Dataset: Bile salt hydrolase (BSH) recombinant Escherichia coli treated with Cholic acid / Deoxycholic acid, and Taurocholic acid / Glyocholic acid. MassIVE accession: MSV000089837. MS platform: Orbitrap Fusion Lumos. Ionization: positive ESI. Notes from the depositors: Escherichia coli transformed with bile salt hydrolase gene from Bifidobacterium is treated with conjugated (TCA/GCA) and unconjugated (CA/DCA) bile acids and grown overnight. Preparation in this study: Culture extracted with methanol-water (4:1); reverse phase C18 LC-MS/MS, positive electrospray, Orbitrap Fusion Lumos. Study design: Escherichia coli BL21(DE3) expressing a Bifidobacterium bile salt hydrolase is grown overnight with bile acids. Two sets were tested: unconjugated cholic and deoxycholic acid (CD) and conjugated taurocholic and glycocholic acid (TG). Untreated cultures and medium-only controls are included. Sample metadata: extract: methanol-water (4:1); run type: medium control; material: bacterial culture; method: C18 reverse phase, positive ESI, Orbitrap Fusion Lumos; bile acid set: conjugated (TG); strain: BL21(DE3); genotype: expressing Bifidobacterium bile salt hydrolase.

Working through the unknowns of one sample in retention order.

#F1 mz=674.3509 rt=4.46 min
244.129 100 C10H18N3O4+
506.251 83
245.133 68 C19H17+
505.249 45 C19H35N7O9+•
246.134 24
147.076 22 C5H11N2O3+
504.245 12 C24H34N5O7+
233.128 12 C13H17N2O2+
130.050 9 C5H8NO3+
148.080 9
234.132 7
261.123 7 C14H17N2O3+
262.127 4
433.236 4
ID: [M+H]+ of C32H47N7O9; a weak lead is CC(N)C(=O)NC(C(=O)N1CCCC1C(=O)NC(Cc1ccc(O)cc1)C(=O)N1CCCC1C(=O)NC(CCC(N)=O)C(=O)O)C(C)C or something close to it.
Structure candidates for C32H47N7O9 [M+H]+, most likely first: CC(N)C(=O)NC(C(=O)N1CCCC1C(=O)NC(Cc1ccc(O)cc1)C(=O)N1CCCC1C(=O)NC(CCC(N)=O)C(=O)O)C(C)C 35%; none of these 65%

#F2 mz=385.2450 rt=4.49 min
216.142 100
215.139 85 C10H19N2O3+
70.065 75 C4H8N+
273.164 22
127.087 19 C6H11N2O+
71.068 18
155.081 17 C7H11N2O2+
86.096 14 C5H12N+
272.160 13 C12H22N3O4+
156.085 10
128.090 9
340.243 6
169.134 5 C9H17N2O+
87.100 5
ID: Likely formula C18H32N4O5 ([M+H]+, ion C18H33N4O5+).
Structure candidates for C18H32N4O5 [M+H]+, most likely first: CC(C)CC(N)C(=O)NCC(=O)N1CCCC1C(=O)NC(C(=O)O)C(C)C (in silico) 6%; CCC(C)C(N)C(=O)NCC(=O)N1CCCC1C(=O)NC(C(=O)O)C(C)C (in silico) 4%; none of these 90%

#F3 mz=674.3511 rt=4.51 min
244.129 100 C10H18N3O4+
504.246 69 C24H34N5O7+
674.351 22 precursor
147.076 14 C5H11N2O3+
233.128 11 C13H17N2O2+
261.123 7 C14H17N2O3+
130.050 5 C5H8NO3+
227.103 4
268.166 4
407.193 3
ID: [M+H]+ of C32H47N7O9; a weak lead is CC(N)C(=O)NC(C(=O)N1CCCC1C(=O)NC(Cc1ccc(O)cc1)C(=O)N1CCCC1C(=O)NC(CCC(N)=O)C(=O)O)C(C)C or something close to it.
Structure candidates for C32H47N7O9 [M+H]+, most likely first: CC(N)C(=O)NC(C(=O)N1CCCC1C(=O)NC(Cc1ccc(O)cc1)C(=O)N1CCCC1C(=O)NC(CCC(N)=O)C(=O)O)C(C)C 52%; none of these 48%

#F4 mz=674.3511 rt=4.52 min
244.129 100 C10H18N3O4+
505.249 78 C19H35N7O9+•
245.133 47
504.246 27 C24H34N5O7+
147.076 19 C5H11N2O3+
233.129 11 C13H17N2O2+
130.050 8 C5H8NO3+
234.132 6
261.123 6 C14H17N2O3+
136.076 4 C8H10NO+
143.118 4
148.080 4
262.127 4
268.165 4
ID: [M+H]+ of C32H47N7O9; a weak lead is CC(N)C(=O)NC(C(=O)N1CCCC1C(=O)NC(Cc1ccc(O)cc1)C(=O)N1CCCC1C(=O)NC(CCC(N)=O)C(=O)O)C(C)C or something close to it.
Structure candidates for C32H47N7O9 [M+H]+, most likely first: CC(N)C(=O)NC(C(=O)N1CCCC1C(=O)NC(Cc1ccc(O)cc1)C(=O)N1CCCC1C(=O)NC(CCC(N)=O)C(=O)O)C(C)C 35%; none of these 65%

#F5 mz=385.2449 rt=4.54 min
216.142 100
215.139 91 C10H19N2O3+
70.065 79 C4H8N+
71.068 21
273.164 21
127.087 18 C6H11N2O+
155.081 16 C7H11N2O2+
86.096 13 C5H12N+
272.160 12 C12H22N3O4+
156.085 9
128.090 8
340.242 7
269.169 5
169.133 5 C9H17N2O+
ID: Likely formula C18H32N4O5 ([M+H]+, ion C18H33N4O5+).
Structure candidates for C18H32N4O5 [M+H]+, most likely first: CC(C)CC(N)C(=O)NCC(=O)N1CCCC1C(=O)NC(C(=O)O)C(C)C (in silico) 6%; CCC(C)C(N)C(=O)NCC(=O)N1CCCC1C(=O)NC(C(=O)O)C(C)C (in silico) 4%; none of these 90%

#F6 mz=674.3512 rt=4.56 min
244.129 100 C10H18N3O4+
504.246 68 C24H34N5O7+
674.349 23 precursor
147.076 14 C5H11N2O3+
233.128 11 C13H17N2O2+
130.050 7 C5H8NO3+
261.123 6 C14H17N2O3+
227.103 5 C10H15N2O4+
431.229 3
268.165 3
407.193 3
ID: [M+H]+ of C32H47N7O9; a weak lead is CC(N)C(=O)NC(C(=O)N1CCCC1C(=O)NC(Cc1ccc(O)cc1)C(=O)N1CCCC1C(=O)NC(CCC(N)=O)C(=O)O)C(C)C or something close to it.
Structure candidates for C32H47N7O9 [M+H]+, most likely first: CC(N)C(=O)NC(C(=O)N1CCCC1C(=O)NC(Cc1ccc(O)cc1)C(=O)N1CCCC1C(=O)NC(CCC(N)=O)C(=O)O)C(C)C 52%; none of these 48%

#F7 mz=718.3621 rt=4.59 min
530.285 100 C28H40N3O7+
718.366 87 precursor
482.264 56 C27H36N3O5+
181.098 43 C9H13N2O2+
500.274 43 C27H38N3O6+
629.318 29 C30H43N7O8+•
199.109 25
294.183 24
441.237 18 C22H35NO8+•
369.179 18
171.114 17 C8H15N2O2+
86.097 17 C5H12N+
700.355 14
243.135 14 C12H15N6+
ID: Likely formula C30H51N7O13 ([M+H]+, ion C30H52N7O13+).

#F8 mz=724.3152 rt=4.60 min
438.209 100
437.206 58 C23H27N5O4+•
620.279 50 C25H42N5O13+
120.081 31 C8H10N+
602.268 28
509.246 22 C20H37N4O11+
185.093 21 C8H13N2O3+
217.083 20 C9H9N6O+
707.311 18 C31H45N7O12+•
167.082 17 C8H11N2O2+
157.098 13 C7H13N2O2+
253.120 13 C13H13N6+
207.114 12
315.155 10 C14H23N2O6+
ID: Likely formula C31H45N7O13 ([M+H]+, ion C31H46N7O13+). This scan alone may not settle the call.

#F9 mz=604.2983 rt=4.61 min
604.298 100 precursor
489.234 36 C24H33N4O7+
136.076 21 C8H10NO+
261.123 21 C14H17N2O3+
169.134 19 C9H17N2O+
326.171 19 C15H24N3O5+
227.103 19 C10H15N2O4+
233.128 14 C13H17N2O2+
197.128 13 C10H17N2O2+
360.192 12 C19H26N3O4+
116.071 10 C5H10NO2+
342.181 6 C19H24N3O3+
441.235 5 C20H33N4O7+
461.240 5 C23H33N4O6+
ID: [M+H]+ of C29H41N5O9; probably beta-casochemotide-1, CC(C)C(NC(=O)C1CCCN1C(=O)C(N)Cc1ccc(O)cc1)C(=O)NC(CCC(=O)O)C(=O)N1CCCC1C(=O)O or a near isomer. Likely class: Polypeptides.
Structure candidates for C29H41N5O9 [M+H]+, most likely first: beta-casochemotide-1, CC(C)C(NC(=O)C1CCCN1C(=O)C(N)Cc1ccc(O)cc1)C(=O)NC(CCC(=O)O)C(=O)N1CCCC1C(=O)O 79%; none of these 21%

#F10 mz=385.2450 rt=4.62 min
216.142 100
215.139 95 C10H19N2O3+
70.065 73 C4H8N+
273.164 22
71.068 22
127.086 17 C6H11N2O+
155.081 16 C7H11N2O2+
86.096 13 C5H12N+
272.160 11 C12H22N3O4+
156.085 9
128.090 8
170.137 6
340.242 5
169.133 5 C9H17N2O+
ID: Likely formula C18H32N4O5 ([M+H]+, ion C18H33N4O5+).
Structure candidates for C18H32N4O5 [M+H]+, most likely first: CC(C)CC(N)C(=O)NCC(=O)N1CCCC1C(=O)NC(C(=O)O)C(C)C (in silico) 6%; CCC(C)C(N)C(=O)NCC(=O)N1CCCC1C(=O)NC(C(=O)O)C(C)C (in silico) 4%; none of these 90%

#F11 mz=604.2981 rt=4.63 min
490.238 100
136.076 49 C8H10NO+
169.134 43 C9H17N2O+
227.103 38 C10H15N2O4+
261.123 35 C14H17N2O3+
327.174 32 C24H23O+
326.171 30 C15H24N3O5+
262.127 29
233.128 26 C13H17N2O2+
116.071 26 C5H10NO2+
197.128 25 C10H17N2O2+
489.234 23 C24H33N4O7+
361.195 23
234.132 20
ID: The ion is C29H42N5O9+.

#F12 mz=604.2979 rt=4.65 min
491.240 100 C25H35N2O8+
136.076 53 C8H10NO+
169.134 41 C9H17N2O+
490.238 32
227.103 32 C10H15N2O4+
262.127 32
261.123 31 C14H17N2O3+
116.071 28 C5H10NO2+
327.174 27 C24H23O+
233.128 26 C13H17N2O2+
197.128 24 C10H17N2O2+
170.137 24
137.079 23
328.177 22 C17H22N5O2+
ID: [M+H]+ of C29H41N5O9; probably beta-casochemotide-1, CC(C)C(NC(=O)C1CCCN1C(=O)C(N)Cc1ccc(O)cc1)C(=O)NC(CCC(=O)O)C(=O)N1CCCC1C(=O)O or a near isomer. Likely class: Polypeptides.
Structure candidates for C29H41N5O9 [M+H]+, most likely first: beta-casochemotide-1, CC(C)C(NC(=O)C1CCCN1C(=O)C(N)Cc1ccc(O)cc1)C(=O)NC(CCC(=O)O)C(=O)N1CCCC1C(=O)O 72%; none of these 28%

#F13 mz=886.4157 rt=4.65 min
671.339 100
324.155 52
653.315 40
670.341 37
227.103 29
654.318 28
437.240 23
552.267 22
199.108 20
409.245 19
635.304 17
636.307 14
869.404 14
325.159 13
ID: No confident formula. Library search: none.

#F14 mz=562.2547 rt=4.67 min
356.128 100 C15H22N3O5S+
562.255 62 precursor
441.217 54 C20H33N4O5S+
469.212 45 C21H33N4O6S+
191.082 38 C10H11N2O2+
544.244 36 C23H38N5O8S+
233.132 34
336.159 30
207.100 24 C10H13N3O2+•
181.097 18 C9H13N2O2+
292.129 14 C14H18N3O4+
169.134 13 C9H17N2O+
480.245 13 C22H34N5O7+
209.092 12 C10H13N2O3+
ID: Likely formula C23H39N5O9S ([M+H]+, ion C23H40N5O9S+).

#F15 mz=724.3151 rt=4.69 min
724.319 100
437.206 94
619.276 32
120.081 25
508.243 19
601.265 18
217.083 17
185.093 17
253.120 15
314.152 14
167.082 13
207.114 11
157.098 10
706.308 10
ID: No confident formula. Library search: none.

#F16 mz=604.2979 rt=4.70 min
490.238 100
136.076 48 C8H10NO+
169.134 40 C9H17N2O+
227.103 36 C10H15N2O4+
261.123 35 C14H17N2O3+
326.171 30 C15H24N3O5+
262.127 28
327.174 28 C24H23O+
197.128 26 C10H17N2O2+
361.195 24
233.128 24 C13H17N2O2+
116.071 24 C5H10NO2+
489.234 23 C24H33N4O7+
234.132 18
ID: The ion is C29H42N5O9+. Likely class: Polypeptides.

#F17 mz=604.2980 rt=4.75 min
604.298 100 precursor
489.234 31 C24H33N4O7+
261.123 15 C14H17N2O3+
136.076 14 C8H10NO+
326.171 14 C15H24N3O5+
227.103 14 C10H15N2O4+
169.134 13 C9H17N2O+
233.128 11 C13H17N2O2+
360.192 9 C19H26N3O4+
197.128 8 C10H17N2O2+
116.071 7 C5H10NO2+
342.181 5 C19H24N3O3+
441.235 4 C20H33N4O7+
461.240 4 C23H33N4O6+
ID: [M+H]+ of C29H41N5O9; probably beta-casochemotide-1, CC(C)C(NC(=O)C1CCCN1C(=O)C(N)Cc1ccc(O)cc1)C(=O)NC(CCC(=O)O)C(=O)N1CCCC1C(=O)O or a near isomer.
Structure candidates for C29H41N5O9 [M+H]+, most likely first: beta-casochemotide-1, CC(C)C(NC(=O)C1CCCN1C(=O)C(N)Cc1ccc(O)cc1)C(=O)NC(CCC(=O)O)C(=O)N1CCCC1C(=O)O 79%; none of these 21%

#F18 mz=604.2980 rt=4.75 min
490.237 100
136.076 43 C8H10NO+
169.133 33 C9H17N2O+
261.123 32 C14H17N2O3+
227.103 30 C10H15N2O4+
326.171 27 C15H24N3O5+
327.174 27 C24H23O+
262.127 25
343.198 25 C15H27N4O5+
197.128 23 C10H17N2O2+
233.128 22 C13H17N2O2+
489.234 22 C24H33N4O7+
116.071 21 C5H10NO2+
361.195 21
ID: The ion is C29H42N5O9+. Likely class: Polypeptides.

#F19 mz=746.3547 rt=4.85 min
746.358 100 precursor
682.360 22
244.167 19
217.135 14
226.156 5
259.076 4
167.082 3 C8H11N2O2+
488.290 3
195.078 3
129.103 3 C6H13N2O+
84.081 3 C5H10N+
147.114 3 C6H15N2O2+
292.131 2 C15H14N7+
411.205 2
ID: Likely formula C35H51N7O9S ([M+H]+, ion C35H52N7O9S+). Likely class: Polypeptides.
Structure candidates for C35H51N7O9S [M+H]+, most likely first: CS(=O)CCC(NC(=O)C1CCC(=O)N1)C(=O)N1CCCC1C(=O)NC(Cc1ccccc1)C(=O)N1CCCC1C(=O)NC(CCCCN)C(=O)O (in silico) 21%; none of these 79%

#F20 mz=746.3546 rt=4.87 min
683.363 100 C34H49N7O8+•
244.167 65
217.135 47
245.170 27
218.138 22
83.039 19
226.156 16
259.076 14
195.078 14
129.103 13 C6H13N2O+
84.081 13 C5H10N+
489.293 11
147.114 10 C6H15N2O2+
167.082 10 C8H11N2O2+
ID: Likely formula C35H51N7O9S ([M+H]+, ion C35H52N7O9S+).
Structure candidates for C35H51N7O9S [M+H]+, most likely first: CS(=O)CCC(NC(=O)C1CCC(=O)N1)C(=O)N1CCCC1C(=O)NC(Cc1ccccc1)C(=O)N1CCCC1C(=O)NC(CCCCN)C(=O)O (in silico) 18%; none of these 82%

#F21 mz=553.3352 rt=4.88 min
553.335 100 precursor
244.129 81 C10H18N3O4+
147.076 14 C5H11N2O3+
211.144 13 C11H19N2O2+
183.149 7 C10H19N2O+
130.050 5 C5H8NO3+
72.081 5 C4H10N+
227.103 5 C10H15N2O4+
343.198 4 C15H27N4O5+
310.213 4 C16H28N3O3+
86.096 4 C5H12N+
ID: [M+H]+ of C26H44N6O7; a weak lead is CC(C)CC(N)C(=O)N1CCCC1C(=O)NC(C(=O)N1CCCC1C(=O)NC(CCC(N)=O)C(=O)O)C(C)C or something close to it.
Structure candidates for C26H44N6O7 [M+H]+, most likely first: CC(C)CC(N)C(=O)N1CCCC1C(=O)NC(C(=O)N1CCCC1C(=O)NC(CCC(N)=O)C(=O)O)C(C)C 53%; CCC(C)C(N)C(=O)N1CCCC1C(=O)NC(C(=O)N1CCCC1C(=O)NC(CCC(N)=O)C(=O)O)C(C)C (in silico) 7%; none of these 40%

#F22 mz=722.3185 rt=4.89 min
428.216 100
722.322 43 precursor
331.163 16
226.120 6
323.173 6
617.279 6
328.167 6
216.099 5 C9H10N7+
267.118 5
392.166 5
217.083 4
428.193 3
295.113 3
203.119 3
ID: Ion formula probably C32H48N7O10S+.
Structure candidates for C32H47N7O10S [M+H]+, most likely first: CS(=O)CCC(N)C(=O)NC(Cc1ccccc1)C(=O)N1CCCC1C(=O)N1CCCC1C(=O)NC(CCC(N)=O)C(=O)NC(CO)C(=O)O (in silico) 10%; none of these 90%

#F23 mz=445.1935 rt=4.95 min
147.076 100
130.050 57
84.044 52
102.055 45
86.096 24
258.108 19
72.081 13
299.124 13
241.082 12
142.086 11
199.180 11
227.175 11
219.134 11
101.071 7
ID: Reads as magnesium adduct ion (MgC16H36NO9Cl+).

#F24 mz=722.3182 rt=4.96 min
428.217 100
722.322 46 precursor
331.163 14
323.173 7
392.166 6 C15H26N3O9+
216.099 6 C9H10N7+
328.168 6
617.279 6
226.120 5
267.118 5
217.083 4 C9H9N6O+
428.193 3
ID: Ion formula probably C32H48N7O10S+.
Structure candidates for C32H47N7O10S [M+H]+, most likely first: CS(=O)CCC(N)C(=O)NC(Cc1ccccc1)C(=O)N1CCCC1C(=O)N1CCCC1C(=O)NC(CCC(N)=O)C(=O)NC(CO)C(=O)O (in silico) 10%; none of these 90%

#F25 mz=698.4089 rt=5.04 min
529.309 100 C24H43N5O8+•
483.303 84 C20H43N4O9+
312.194 50 C16H22N7+
217.119 44 C10H13N6+
183.150 39
313.197 36 C12H29N2O7+
482.300 34
528.306 32 C29H42N3O6+
211.145 30
318.168 26 C14H20N7O2+
218.123 16
184.154 15
319.171 15
212.149 14
ID: Likely formula C32H55N7O10 ([M+H]+, ion C32H56N7O10+). This scan alone may not settle the call.

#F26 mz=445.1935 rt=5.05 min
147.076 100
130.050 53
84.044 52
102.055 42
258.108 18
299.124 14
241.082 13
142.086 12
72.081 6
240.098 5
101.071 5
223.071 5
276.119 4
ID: Reads as magnesium adduct ion (MgC16H36NO9Cl+).

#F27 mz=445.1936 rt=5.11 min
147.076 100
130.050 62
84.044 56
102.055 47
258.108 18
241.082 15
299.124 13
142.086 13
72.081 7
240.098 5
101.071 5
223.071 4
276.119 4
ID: Reads as magnesium adduct ion (MgC16H36NO9Cl+).

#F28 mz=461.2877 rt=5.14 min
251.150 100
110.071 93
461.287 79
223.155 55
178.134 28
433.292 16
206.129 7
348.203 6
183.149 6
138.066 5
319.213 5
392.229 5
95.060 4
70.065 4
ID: Neutral losses: CO to 433.292. By mass alone: 110.071 C5H8N3+. Candidate ion formulas, none certain: C23H37N6O4+ (score 0.29, explains 100%). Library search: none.

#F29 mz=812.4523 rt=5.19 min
528.303 100
312.192 39 C15H26N3O4+
812.451 38 precursor
596.340 34
217.118 20 C9H17N2O4+
285.156 19 C12H21N4O4+
183.149 15 C10H19N2O+
318.166 15 C13H24N3O6+
211.144 13 C11H19N2O2+
186.087 7 C7H12N3O3+
294.181 7 C15H24N3O3+
158.092 6 C6H12N3O2+
215.139 6 C10H19N2O3+
510.292 4
ID: Likely formula C36H61N9O12 ([M+H]+, ion C36H62N9O12+). Likely class: Polypeptides.
